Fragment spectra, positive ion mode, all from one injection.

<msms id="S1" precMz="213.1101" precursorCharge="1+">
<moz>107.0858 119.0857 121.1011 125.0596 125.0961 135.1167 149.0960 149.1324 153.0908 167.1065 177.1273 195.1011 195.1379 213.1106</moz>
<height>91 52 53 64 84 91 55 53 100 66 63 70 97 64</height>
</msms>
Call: Low-mass fragments fit 149.0960 C10H13O+, 135.1167 C10H15+, 125.0961 C8H13O+, 125.0596 C7H9O2+. RT = 175 s

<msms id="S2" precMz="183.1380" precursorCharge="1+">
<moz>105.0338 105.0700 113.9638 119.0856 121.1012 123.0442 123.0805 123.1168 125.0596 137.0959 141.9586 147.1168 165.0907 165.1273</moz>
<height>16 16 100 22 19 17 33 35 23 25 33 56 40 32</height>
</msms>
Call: Low-mass fragments fit 165.1273 C11H17O+, 137.0959 C9H13O+, 125.0596 C7H9O2+, 123.1168 C9H15+, 123.0805 C8H11O+. RT = 201 s

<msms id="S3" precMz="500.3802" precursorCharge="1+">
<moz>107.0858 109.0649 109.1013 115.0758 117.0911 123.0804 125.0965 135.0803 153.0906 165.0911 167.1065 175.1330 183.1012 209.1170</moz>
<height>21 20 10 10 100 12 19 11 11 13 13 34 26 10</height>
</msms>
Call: Low-mass fragments fit 135.0803 C9H11O+, 125.0965 C8H13O+, 123.0804 C8H11O+, 117.0911 C6H13O2+, 115.0758 C6H11O2+, 109.1013 C8H13+, 109.0649 C7H9O+, 107.0858 C8H11+. RT = 236 s

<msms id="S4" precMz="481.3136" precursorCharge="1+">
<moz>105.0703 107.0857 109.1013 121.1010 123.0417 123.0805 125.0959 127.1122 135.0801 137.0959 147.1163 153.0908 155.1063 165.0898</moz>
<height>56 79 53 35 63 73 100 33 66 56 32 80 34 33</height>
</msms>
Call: Low-mass fragments fit 147.1163 C11H15+, 137.0959 C9H13O+, 127.1122 C8H15O+, 125.0959 C8H13O+, 123.0805 C8H11O+, 109.1013 C8H13+, 107.0857 C8H11+, 105.0703 C8H9+. RT = 269 s

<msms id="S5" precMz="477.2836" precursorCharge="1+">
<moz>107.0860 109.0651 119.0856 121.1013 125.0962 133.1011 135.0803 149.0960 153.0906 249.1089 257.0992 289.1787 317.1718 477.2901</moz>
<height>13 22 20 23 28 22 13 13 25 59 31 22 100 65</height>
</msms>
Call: Low-mass fragments fit 149.0960 C10H13O+, 135.0803 C9H11O+, 133.1011 C10H13+, 125.0962 C8H13O+, 119.0856 C9H11+, 109.0651 C7H9O+, 107.0860 C8H11+. RT = 274 s

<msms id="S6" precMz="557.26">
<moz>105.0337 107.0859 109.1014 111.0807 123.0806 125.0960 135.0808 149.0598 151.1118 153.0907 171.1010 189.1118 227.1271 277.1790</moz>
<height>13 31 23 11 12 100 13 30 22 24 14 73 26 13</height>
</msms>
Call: Low-mass fragments fit 151.1118 C10H15O+, 135.0808 C9H11O+, 125.0960 C8H13O+, 123.0806 C8H11O+, 111.0807 C7H11O+, 109.1014 C8H13+, 107.0859 C8H11+. RT = 290 s

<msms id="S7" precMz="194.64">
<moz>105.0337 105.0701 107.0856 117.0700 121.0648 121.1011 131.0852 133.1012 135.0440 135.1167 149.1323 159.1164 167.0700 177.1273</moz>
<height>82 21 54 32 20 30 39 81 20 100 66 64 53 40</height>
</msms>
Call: Unassigned. RT = 290 s

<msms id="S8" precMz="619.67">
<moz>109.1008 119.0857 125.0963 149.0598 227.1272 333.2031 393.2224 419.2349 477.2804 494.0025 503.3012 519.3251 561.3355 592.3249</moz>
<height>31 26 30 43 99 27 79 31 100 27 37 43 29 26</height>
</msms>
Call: Low-mass fragments fit 125.0963 C8H13O+, 119.0857 C9H11+, 109.1008 C8H13+. RT = 291 s

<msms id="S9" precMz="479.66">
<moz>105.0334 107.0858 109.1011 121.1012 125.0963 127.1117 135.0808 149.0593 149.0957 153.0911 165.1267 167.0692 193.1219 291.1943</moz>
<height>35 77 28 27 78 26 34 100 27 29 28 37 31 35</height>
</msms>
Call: Low-mass fragments fit 135.0808 C9H11O+, 127.1117 C8H15O+, 125.0963 C8H13O+, 109.1011 C8H13+, 107.0858 C8H11+. RT = 292 s

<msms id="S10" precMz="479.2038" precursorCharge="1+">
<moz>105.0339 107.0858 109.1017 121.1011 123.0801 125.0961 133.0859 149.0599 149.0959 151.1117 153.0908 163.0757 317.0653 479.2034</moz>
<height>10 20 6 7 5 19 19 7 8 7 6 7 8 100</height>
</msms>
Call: Low-mass fragments fit 151.1117 C10H15O+, 149.0959 C10H13O+, 133.0859 C6H13O3+, 125.0961 C8H13O+, 109.1017 C8H13+, 107.0858 C8H11+. Possible markers: 133.0859 (polyethylene glycol unit). RT = 326 s

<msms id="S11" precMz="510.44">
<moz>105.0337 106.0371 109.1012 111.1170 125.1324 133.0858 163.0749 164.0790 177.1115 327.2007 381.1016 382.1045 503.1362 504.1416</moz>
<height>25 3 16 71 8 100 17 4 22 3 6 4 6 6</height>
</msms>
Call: Low-mass fragments fit 133.0858 C6H13O3+, 125.1324 C9H17+, 111.1170 C8H15+, 109.1012 C8H13+. Possible markers: 133.0858 (polyethylene glycol unit). RT = 329 s

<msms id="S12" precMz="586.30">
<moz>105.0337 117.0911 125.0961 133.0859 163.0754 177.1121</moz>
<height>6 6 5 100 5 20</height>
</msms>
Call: Low-mass fragments fit 133.0859 C6H13O3+, 117.0911 C6H13O2+. Possible markers: 133.0859 (polyethylene glycol unit). RT = 330 s

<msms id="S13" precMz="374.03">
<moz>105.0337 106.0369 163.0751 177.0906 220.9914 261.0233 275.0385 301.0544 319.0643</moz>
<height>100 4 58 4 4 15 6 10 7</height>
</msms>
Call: Unknown. RT = 331 s

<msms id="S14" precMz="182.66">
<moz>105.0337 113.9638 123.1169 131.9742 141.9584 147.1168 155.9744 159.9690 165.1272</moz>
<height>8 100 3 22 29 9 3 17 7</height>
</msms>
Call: No confident match or formula. RT = 333 s

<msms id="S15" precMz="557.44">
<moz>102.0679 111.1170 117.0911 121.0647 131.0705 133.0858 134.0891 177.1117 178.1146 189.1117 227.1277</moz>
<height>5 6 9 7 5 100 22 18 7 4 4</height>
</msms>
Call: Low-mass fragments fit 133.0858 C6H13O3+, 121.0647 C8H9O+, 117.0911 C6H13O2+, 111.1170 C8H15+. Possible markers: 133.0858 (polyethylene glycol unit). RT = 334 s

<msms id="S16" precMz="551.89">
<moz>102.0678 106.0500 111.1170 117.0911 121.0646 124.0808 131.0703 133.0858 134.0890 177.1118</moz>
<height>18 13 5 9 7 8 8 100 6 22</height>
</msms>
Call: Low-mass fragments fit 133.0858 C6H13O3+, 131.0703 C6H11O3+, 121.0646 C8H9O+, 117.0911 C6H13O2+, 111.1170 C8H15+, 106.0500 C3H8NO3+. Possible markers: 133.0858 (polyethylene glycol unit). RT = 334 s

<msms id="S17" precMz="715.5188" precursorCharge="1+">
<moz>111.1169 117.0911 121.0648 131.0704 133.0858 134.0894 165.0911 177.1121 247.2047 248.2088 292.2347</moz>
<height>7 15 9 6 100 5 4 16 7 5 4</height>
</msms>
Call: Low-mass fragments fit 133.0858 C6H13O3+, 131.0704 C6H11O3+, 121.0648 C8H9O+, 117.0911 C6H13O2+, 111.1169 C8H15+. Possible markers: 133.0858 (polyethylene glycol unit). RT = 339 s

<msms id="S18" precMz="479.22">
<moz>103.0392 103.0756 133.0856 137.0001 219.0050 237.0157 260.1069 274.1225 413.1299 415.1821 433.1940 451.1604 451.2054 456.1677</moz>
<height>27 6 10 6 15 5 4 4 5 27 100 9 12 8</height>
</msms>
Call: Low-mass fragments fit 103.0756 C5H11O2+, 103.0392 C4H7O3+. RT = 361 s

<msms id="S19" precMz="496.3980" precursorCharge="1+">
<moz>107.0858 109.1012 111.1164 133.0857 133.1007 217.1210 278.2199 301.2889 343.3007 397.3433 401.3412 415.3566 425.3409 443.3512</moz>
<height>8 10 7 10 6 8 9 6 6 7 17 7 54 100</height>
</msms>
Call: Low-mass fragments fit 133.1007 C10H13+, 133.0857 C6H13O3+, 111.1164 C8H15+, 109.1012 C8H13+, 107.0858 C8H11+. RT = 403 s

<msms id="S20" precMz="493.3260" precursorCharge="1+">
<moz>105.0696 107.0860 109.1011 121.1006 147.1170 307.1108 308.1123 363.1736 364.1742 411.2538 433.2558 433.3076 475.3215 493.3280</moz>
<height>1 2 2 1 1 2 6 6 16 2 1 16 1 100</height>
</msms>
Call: Low-mass fragments fit 147.1170 C11H15+, 109.1011 C8H13+, 107.0860 C8H11+, 105.0696 C8H9+. RT = 418 s

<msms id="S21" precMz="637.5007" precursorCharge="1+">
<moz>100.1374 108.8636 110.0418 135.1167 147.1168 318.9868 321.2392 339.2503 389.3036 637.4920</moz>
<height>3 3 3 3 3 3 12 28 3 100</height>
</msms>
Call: Low-mass fragments fit 147.1168 C11H15+, 135.1167 C10H15+. RT = 433 s

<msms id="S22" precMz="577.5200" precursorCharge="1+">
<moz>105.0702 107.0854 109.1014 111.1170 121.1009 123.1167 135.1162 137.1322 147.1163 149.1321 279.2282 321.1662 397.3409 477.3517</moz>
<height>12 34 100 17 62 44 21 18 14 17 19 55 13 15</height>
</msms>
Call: Low-mass fragments fit 149.1321 C11H17+, 147.1163 C11H15+, 137.1322 C10H17+, 135.1162 C10H15+, 123.1167 C9H15+, 111.1170 C8H15+, 109.1014 C8H13+, 107.0854 C8H11+, 105.0702 C8H9+. RT = 447 s

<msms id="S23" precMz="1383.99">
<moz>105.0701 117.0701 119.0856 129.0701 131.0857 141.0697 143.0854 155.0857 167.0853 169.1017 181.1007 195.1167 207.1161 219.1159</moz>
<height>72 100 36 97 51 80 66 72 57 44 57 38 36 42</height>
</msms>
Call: Low-mass fragments fit 169.1017 C13H13+, 155.0857 C12H11+, 143.0854 C11H11+, 141.0697 C11H9+, 131.0857 C10H11+, 129.0701 C10H9+, 119.0856 C9H11+, 117.0701 C9H9+, 105.0701 C8H9+. RT = 460 s

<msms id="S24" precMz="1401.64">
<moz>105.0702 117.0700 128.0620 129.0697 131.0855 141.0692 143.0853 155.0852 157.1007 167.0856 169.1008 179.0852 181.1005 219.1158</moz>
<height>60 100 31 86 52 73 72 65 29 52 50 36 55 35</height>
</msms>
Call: Low-mass fragments fit 169.1008 C13H13+, 157.1007 C12H13+, 155.0852 C12H11+, 143.0853 C11H11+, 141.0692 C11H9+, 131.0855 C10H11+, 129.0697 C10H9+, 117.0700 C9H9+, 105.0702 C8H9+. RT = 464 s

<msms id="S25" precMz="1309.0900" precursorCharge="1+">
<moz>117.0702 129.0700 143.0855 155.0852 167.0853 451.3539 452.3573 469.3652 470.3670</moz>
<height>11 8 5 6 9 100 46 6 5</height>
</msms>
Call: Low-mass fragments fit 155.0852 C12H11+, 143.0855 C11H11+, 129.0700 C10H9+, 117.0702 C9H9+. RT = 467 s

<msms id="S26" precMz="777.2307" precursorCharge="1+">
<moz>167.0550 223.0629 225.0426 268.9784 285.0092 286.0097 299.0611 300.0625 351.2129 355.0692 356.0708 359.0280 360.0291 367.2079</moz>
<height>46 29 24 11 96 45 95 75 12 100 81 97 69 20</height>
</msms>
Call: Likely siloxane background ion. Confidence 0.95. RT = 495 s

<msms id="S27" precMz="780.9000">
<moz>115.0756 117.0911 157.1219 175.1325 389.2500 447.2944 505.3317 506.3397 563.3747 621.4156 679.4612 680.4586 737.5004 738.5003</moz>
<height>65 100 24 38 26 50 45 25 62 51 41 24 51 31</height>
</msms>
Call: Low-mass fragments fit 117.0911 C6H13O2+, 115.0756 C6H11O2+. RT = 581 s

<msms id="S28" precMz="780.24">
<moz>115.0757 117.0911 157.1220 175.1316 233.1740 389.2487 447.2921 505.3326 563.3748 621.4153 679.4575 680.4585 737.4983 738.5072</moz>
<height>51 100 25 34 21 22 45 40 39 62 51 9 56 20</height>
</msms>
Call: Low-mass fragments fit 157.1220 C9H17O2+, 117.0911 C6H13O2+, 115.0757 C6H11O2+. RT = 582 s

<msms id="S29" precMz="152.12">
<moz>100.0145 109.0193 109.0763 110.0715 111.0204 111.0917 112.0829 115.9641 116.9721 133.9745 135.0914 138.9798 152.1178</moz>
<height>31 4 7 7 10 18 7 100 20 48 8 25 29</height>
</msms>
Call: Low-mass fragments fit 111.0917 C6H11N2+, 109.0763 C6H9N2+. RT = 687 s

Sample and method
The study covers: Homo sapiens, Felis catus
Mass spectrometer: qExactive
Extract: 70% methanol swab extract
Method: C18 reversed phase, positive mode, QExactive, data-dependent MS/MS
Title: Fermentation Festival Samples GNPS
